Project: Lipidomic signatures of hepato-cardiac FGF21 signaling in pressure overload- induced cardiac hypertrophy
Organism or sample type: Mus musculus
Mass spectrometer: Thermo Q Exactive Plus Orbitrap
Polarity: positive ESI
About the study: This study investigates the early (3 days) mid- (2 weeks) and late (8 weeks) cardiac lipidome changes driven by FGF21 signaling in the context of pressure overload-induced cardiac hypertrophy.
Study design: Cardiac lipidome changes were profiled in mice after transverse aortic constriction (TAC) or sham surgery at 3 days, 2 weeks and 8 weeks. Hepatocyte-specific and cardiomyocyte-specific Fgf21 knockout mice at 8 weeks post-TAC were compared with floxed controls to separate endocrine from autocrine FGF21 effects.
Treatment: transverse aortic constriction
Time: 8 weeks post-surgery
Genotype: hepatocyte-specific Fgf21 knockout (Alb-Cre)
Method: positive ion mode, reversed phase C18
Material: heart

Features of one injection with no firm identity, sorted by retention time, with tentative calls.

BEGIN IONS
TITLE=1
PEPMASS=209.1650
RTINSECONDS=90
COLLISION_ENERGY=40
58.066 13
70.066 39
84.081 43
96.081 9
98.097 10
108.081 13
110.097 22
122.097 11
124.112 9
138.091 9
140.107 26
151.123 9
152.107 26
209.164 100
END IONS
Small ions: 124.112 C8H14N+, 110.097 C7H12N+, 108.081 C7H10N+, 98.097 C6H12N+, 96.081 C6H10N+, 84.081 C5H10N+, 70.066 C4H8N+. Often a marker: 84.081 (lysine or pipecolate immonium), 70.066 (proline immonium); isomers are possible.

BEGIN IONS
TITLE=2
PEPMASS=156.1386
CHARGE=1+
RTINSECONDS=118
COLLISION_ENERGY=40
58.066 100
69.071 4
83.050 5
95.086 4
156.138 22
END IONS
Likely Triacetonamine, CC1(C)CC(=O)CC(C)(C)N1 (C9H17NO, [M+H]+). Likely class: Piperidines.
Ranked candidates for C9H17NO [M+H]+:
- Triacetonamine, CC1(C)CC(=O)CC(C)(C)N1 0.85
- not listed 0.15
Peak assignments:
- 156.138 = precursor
- 95.086 = C7H11+
- 83.050 = C5H7O+
- 58.066 = C3H8N+

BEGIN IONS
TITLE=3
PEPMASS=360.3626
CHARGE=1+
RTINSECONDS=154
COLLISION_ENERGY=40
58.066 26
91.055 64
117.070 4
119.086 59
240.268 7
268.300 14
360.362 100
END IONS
Small ions: 119.086 C9H11+, 117.070 C9H9+, 91.055 C7H7+. Often a marker: 91.055 (benzyl or tropylium); isomers are possible.

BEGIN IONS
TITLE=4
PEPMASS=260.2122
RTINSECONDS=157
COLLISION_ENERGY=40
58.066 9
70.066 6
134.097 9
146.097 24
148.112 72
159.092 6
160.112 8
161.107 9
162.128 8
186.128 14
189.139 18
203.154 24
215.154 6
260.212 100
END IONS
Best ion formula, uncertain: C16H26N3+. Another ion of the same compound would help confirm this.
Peak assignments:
- 260.212 = precursor
- 189.139 = C12H17N2+
- 186.128 = C13H16N+
- 162.128 = C11H16N+
- 161.107 = C10H13N2+
- 159.092 = C10H11N2+
- 148.112 = C10H14N+
- 146.097 = C10H12N+
- 70.066 = C4H8N+
- 58.066 = C3H8N+

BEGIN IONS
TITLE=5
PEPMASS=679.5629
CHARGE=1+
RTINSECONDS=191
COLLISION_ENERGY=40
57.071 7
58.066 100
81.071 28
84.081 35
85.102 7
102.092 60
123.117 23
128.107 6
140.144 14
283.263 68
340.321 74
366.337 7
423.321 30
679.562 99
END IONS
Best ion formula, uncertain: C40H75N2O6+.
Peak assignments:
- 679.562 = precursor
- 140.144 = C9H18N+
- 123.117 = C9H15+
- 102.092 = C5H12NO+
- 85.102 = C6H13+
- 84.081 = C5H10N+
- 81.071 = C6H9+
- 58.066 = C3H8N+
- 57.071 = C4H9+

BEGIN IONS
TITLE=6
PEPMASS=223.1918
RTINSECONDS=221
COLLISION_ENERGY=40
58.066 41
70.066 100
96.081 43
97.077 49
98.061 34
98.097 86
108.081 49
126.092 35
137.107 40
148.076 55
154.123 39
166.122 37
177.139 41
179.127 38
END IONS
Best ion formula, uncertain: C12H23N4+. Another ion of the same compound would help confirm this. The spectrum may be mixed.
Peak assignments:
- 166.122 = C8H14N4+•
- 137.107 = C8H13N2+
- 108.081 = C7H10N+
- 98.097 = C6H12N+
- 97.077 = C5H9N2+
- 96.081 = C6H10N+
- 70.066 = C4H8N+
- 58.066 = C3H8N+

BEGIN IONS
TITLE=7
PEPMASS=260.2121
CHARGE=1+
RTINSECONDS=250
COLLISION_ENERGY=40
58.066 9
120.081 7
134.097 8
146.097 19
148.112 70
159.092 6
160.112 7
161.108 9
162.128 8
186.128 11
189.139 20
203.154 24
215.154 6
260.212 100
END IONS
Best ion formula, uncertain: C16H26N3+. Another ion of the same compound would help confirm this.
Peak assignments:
- 260.212 = precursor
- 189.139 = C12H17N2+
- 186.128 = C13H16N+
- 161.108 = C10H13N2+
- 159.092 = C10H11N2+
- 148.112 = C10H14N+
- 146.097 = C10H12N+
- 58.066 = C3H8N+

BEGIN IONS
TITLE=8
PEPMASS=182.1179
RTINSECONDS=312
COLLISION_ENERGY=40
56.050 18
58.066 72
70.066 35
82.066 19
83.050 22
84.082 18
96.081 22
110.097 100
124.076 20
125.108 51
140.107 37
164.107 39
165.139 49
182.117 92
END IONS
Losses from the precursor: H2O to 164.107, C2H2O to 140.107. Small ions: 125.108 C7H13N2+, 124.076 C7H10NO+, 110.097 C7H12N+, 96.081 C6H10N+, 84.082 C5H10N+, 83.050 C5H7O+, 82.066 C5H8N+, 70.066 C4H8N+. Often a marker: 84.082 (lysine or pipecolate immonium), 70.066 (proline immonium); isomers are possible. The spectrum may be mixed.

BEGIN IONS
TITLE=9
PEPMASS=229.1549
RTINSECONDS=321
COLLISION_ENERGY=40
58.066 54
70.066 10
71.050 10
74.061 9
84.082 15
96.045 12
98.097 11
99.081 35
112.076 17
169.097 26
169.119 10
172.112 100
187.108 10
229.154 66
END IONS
Best ion formula, uncertain: C11H21N2O3+. Another ion of the same compound would help confirm this. The spectrum may be mixed.
Peak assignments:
- 229.154 = precursor
- 187.108 = C8H15N2O3+
- 169.097 = C8H13N2O2+
- 112.076 = C6H10NO+
- 99.081 = C6H11O+
- 98.097 = C6H12N+
- 96.045 = C5H6NO+
- 84.082 = C5H10N+
- 74.061 = C3H8NO+
- 71.050 = C4H7O+
- 70.066 = C4H8N+
- 58.066 = C3H8N+

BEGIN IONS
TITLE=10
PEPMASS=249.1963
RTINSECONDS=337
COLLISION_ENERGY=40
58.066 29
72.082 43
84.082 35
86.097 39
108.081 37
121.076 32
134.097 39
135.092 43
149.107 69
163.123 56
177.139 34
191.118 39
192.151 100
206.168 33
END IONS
Small ions: 121.076 C7H9N2+, 108.081 C7H10N+, 86.097 C5H12N+, 84.082 C5H10N+, 72.082 C4H10N+. Often a marker: 86.097 (leucine or isoleucine immonium), 84.082 (lysine or pipecolate immonium); isomers are possible. The spectrum may be mixed.

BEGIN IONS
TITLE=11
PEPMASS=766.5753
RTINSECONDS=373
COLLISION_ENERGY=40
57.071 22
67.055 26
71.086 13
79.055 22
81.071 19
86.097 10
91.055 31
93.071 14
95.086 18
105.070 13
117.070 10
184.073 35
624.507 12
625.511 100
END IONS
Best ion formula, uncertain: C44H81NO7P+. The spectrum may be mixed.
Peak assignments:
- 625.511 = C40H67NO4+•
- 184.073 = C5H15NO4P+
- 117.070 = C9H9+
- 105.070 = C8H9+
- 95.086 = C7H11+
- 93.071 = C7H9+
- 91.055 = C7H7+
- 86.097 = C5H12N+
- 81.071 = C6H9+
- 79.055 = C6H7+
- 71.086 = C5H11+
- 67.055 = C5H7+
- 57.071 = C4H9+

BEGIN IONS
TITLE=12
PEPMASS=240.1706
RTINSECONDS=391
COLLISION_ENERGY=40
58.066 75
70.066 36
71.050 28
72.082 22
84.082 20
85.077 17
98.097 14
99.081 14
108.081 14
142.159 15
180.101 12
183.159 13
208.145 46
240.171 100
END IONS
Best ion formula, uncertain: C12H22N3O2+. Another ion of the same compound would help confirm this. The spectrum may be mixed.
Peak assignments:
- 240.171 = precursor
- 142.159 = C9H20N+
- 108.081 = C7H10N+
- 99.081 = C6H11O+
- 98.097 = C6H12N+
- 85.077 = C4H9N2+
- 84.082 = C5H10N+
- 72.082 = C4H10N+
- 71.050 = C4H7O+
- 70.066 = C4H8N+
- 58.066 = C3H8N+

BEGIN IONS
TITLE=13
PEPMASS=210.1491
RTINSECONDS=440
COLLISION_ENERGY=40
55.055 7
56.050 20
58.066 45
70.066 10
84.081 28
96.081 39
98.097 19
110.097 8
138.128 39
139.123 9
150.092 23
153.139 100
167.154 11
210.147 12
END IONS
Best ion formula, uncertain: C12H20NO2+. This spectrum alone may not be enough to confirm it. The spectrum may be mixed.
Peak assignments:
- 150.092 = C9H12NO+
- 138.128 = C9H16N+
- 110.097 = C7H12N+
- 98.097 = C6H12N+
- 96.081 = C6H10N+
- 84.081 = C5H10N+
- 70.066 = C4H8N+
- 58.066 = C3H8N+
- 56.050 = C3H6N+
- 55.055 = C4H7+

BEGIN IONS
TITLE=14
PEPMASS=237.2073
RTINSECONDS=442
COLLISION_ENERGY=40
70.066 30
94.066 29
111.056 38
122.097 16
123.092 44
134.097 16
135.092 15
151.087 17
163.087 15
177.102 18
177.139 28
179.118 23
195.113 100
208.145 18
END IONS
Best ion formula, uncertain: C13H25N4+. Another ion of the same compound would help confirm this. The spectrum may be mixed.

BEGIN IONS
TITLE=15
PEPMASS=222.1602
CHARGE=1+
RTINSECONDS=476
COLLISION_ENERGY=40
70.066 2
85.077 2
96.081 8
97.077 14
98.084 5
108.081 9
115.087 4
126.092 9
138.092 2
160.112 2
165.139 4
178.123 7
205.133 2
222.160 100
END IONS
Best ion formula, uncertain: C12H20N3O+.
Peak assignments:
- 222.160 = precursor
- 178.123 = C11H16NO+
- 165.139 = C10H17N2+
- 138.092 = C8H12NO+
- 126.092 = C7H12NO+
- 115.087 = C5H11N2O+
- 108.081 = C7H10N+
- 97.077 = C5H9N2+
- 96.081 = C6H10N+
- 85.077 = C4H9N2+
- 70.066 = C4H8N+

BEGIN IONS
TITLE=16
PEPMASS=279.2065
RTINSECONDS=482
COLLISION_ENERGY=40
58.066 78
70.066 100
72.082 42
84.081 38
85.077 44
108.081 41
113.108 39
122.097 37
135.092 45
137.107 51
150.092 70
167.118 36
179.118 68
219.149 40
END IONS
Small ions: 113.108 C6H13N2+, 108.081 C7H10N+, 85.077 C4H9N2+, 84.081 C5H10N+, 72.082 C4H10N+, 70.066 C4H8N+. Often a marker: 84.081 (lysine or pipecolate immonium), 70.066 (proline immonium); isomers are possible. The spectrum may be mixed.

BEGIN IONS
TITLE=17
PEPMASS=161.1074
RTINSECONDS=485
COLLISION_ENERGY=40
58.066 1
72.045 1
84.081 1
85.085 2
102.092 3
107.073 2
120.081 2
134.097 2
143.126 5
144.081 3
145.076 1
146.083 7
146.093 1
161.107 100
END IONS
Best ion formula, uncertain: C10H13N2+. This spectrum alone may not be enough to confirm it.

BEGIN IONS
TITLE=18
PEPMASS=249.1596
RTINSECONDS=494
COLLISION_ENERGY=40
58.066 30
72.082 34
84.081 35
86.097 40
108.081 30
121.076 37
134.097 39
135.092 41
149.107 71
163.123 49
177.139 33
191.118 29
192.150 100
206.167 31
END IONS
Small ions: 121.076 C7H9N2+, 108.081 C7H10N+, 86.097 C5H12N+, 84.081 C5H10N+, 72.082 C4H10N+. Often a marker: 86.097 (leucine or isoleucine immonium), 84.081 (lysine or pipecolate immonium); isomers are possible. The spectrum may be mixed.

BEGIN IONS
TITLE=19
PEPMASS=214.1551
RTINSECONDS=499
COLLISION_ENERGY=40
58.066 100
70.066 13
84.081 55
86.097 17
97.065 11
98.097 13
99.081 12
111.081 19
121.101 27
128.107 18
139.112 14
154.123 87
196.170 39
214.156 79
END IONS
Best ion formula, uncertain: C10H20N3O2+. The spectrum may be mixed.
Peak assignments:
- 214.156 = precursor
- 154.123 = C9H16NO+
- 139.112 = C9H15O+
- 128.107 = C7H14NO+
- 121.101 = C9H13+
- 111.081 = C7H11O+
- 99.081 = C6H11O+
- 98.097 = C6H12N+
- 97.065 = C6H9O+
- 86.097 = C5H12N+
- 84.081 = C5H10N+
- 70.066 = C4H8N+
- 58.066 = C3H8N+

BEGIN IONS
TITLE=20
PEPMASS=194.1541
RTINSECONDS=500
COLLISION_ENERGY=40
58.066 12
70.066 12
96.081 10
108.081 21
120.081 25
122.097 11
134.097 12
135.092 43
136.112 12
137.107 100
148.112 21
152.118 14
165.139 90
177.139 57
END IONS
Ion formula C12H20NO+; adduct and structure open. Another ion of the same compound would help confirm this. Much of the strong signal is not assigned to this ion. The spectrum may be mixed.

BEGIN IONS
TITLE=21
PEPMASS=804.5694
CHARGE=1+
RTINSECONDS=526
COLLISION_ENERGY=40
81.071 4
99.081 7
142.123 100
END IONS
Best ion formula, uncertain: C45H84KNO6P+. Another ion of the same compound would help confirm this.
Peak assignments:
- 142.123 = C8H16NO+
- 99.081 = C6H11O+

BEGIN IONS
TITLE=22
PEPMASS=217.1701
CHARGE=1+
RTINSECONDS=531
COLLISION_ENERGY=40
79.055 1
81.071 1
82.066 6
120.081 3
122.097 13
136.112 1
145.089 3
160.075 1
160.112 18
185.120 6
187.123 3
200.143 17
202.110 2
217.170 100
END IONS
Ion C14H21N2+, likely [M+H]+ of C14H20N2; structure open.
Peak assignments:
- 217.170 = precursor
- 160.112 = C11H14N+
- 145.089 = C10H11N+•
- 136.112 = C9H14N+
- 82.066 = C5H8N+
- 81.071 = C6H9+
- 79.055 = C6H7+

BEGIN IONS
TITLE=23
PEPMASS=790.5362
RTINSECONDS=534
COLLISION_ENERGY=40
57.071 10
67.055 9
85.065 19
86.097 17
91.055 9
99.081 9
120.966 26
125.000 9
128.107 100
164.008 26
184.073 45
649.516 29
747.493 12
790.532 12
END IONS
Best ion formula, uncertain: C45H77NO8P+. A better scan would help confirm this. The spectrum may be mixed.
Peak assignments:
- 184.073 = C9H12O4+•
- 128.107 = C7H14NO+
- 125.000 = C2H6O4P+
- 99.081 = C6H11O+
- 91.055 = C7H7+
- 86.097 = C5H12N+
- 85.065 = C5H9O+
- 67.055 = C5H7+
- 57.071 = C4H9+

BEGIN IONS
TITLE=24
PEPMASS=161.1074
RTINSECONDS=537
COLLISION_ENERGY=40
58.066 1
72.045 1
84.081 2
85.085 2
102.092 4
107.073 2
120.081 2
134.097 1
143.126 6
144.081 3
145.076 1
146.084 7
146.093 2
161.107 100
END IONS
Best ion formula, uncertain: C10H13N2+. This spectrum alone may not be enough to confirm it.

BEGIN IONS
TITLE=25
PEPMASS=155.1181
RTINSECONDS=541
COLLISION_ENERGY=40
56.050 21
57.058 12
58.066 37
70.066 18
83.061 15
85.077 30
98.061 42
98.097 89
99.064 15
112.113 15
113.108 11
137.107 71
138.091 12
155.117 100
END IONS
Candidate ion formulas, none certain: C8H15N2O+ (59% of fragment height). Under C8H15N2O+: main product ions: 137.107 C8H13N2+, 113.108 C6H13N2+, 112.113 C7H14N+, 98.097 C6H12N+, 98.061 C5H8NO+, 85.077 C4H9N2+, 83.061 C4H7N2+, 70.066 C4H8N+, 58.066 C3H8N+, 56.050 C3H6N+. Losses from the precursor: NH3 to 138.091, H2O to 137.107, C2H2O to 113.108, HNCO to 112.113.

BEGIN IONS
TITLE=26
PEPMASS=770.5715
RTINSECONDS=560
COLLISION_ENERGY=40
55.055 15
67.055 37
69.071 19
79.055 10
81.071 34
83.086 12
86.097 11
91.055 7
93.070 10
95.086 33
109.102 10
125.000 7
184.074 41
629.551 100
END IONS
Ion formula C43H81NO8P+; adduct and structure open. Likely class: Glycerophospholipids.
Peak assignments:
- 184.074 = C5H15NO4P+
- 125.000 = C2H6O4P+
- 109.102 = C8H13+
- 95.086 = C7H11+
- 93.070 = C7H9+
- 91.055 = C7H7+
- 86.097 = C5H12N+
- 83.086 = C6H11+
- 81.071 = C6H9+
- 79.055 = C6H7+
- 69.071 = C5H9+
- 67.055 = C5H7+
- 55.055 = C4H7+

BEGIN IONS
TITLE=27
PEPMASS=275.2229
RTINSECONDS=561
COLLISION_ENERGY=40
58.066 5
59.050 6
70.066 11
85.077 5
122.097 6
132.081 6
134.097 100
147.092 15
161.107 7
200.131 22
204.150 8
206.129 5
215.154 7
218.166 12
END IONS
Candidate ion formulas, none certain: C16H27N4+ (51% of fragment height). Top candidate: [M+H]+ of C16H26N4. Under C16H27N4+: fragment formulas: 218.166 C13H20N3+, 204.150 C12H18N3+, 147.092 C9H11N2+, 132.081 C9H10N+, 85.077 C4H9N2+, 70.066 C4H8N+, 58.066 C3H8N+. The spectrum may be mixed.

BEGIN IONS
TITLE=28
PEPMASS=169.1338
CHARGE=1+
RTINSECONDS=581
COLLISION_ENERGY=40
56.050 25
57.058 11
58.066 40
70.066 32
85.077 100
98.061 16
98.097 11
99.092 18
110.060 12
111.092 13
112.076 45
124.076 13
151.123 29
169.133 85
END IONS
Losses from the precursor: H2O to 151.123, C2H7N to 124.076, C3H9N to 110.060. Small ions: 124.076 C7H10NO+, 112.076 C6H10NO+, 111.092 C6H11N2+, 110.060 C6H8NO+, 99.092 C5H11N2+, 98.097 C6H12N+, 98.061 C5H8NO+, 85.077 C4H9N2+, 70.066 C4H8N+. Often a marker: 70.066 (proline immonium); isomers are possible.

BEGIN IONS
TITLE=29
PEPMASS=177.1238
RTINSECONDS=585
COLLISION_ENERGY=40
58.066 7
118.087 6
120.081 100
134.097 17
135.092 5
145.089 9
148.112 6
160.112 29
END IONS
Small ions: 118.087 C5H12NO2+. The spectrum may be mixed.
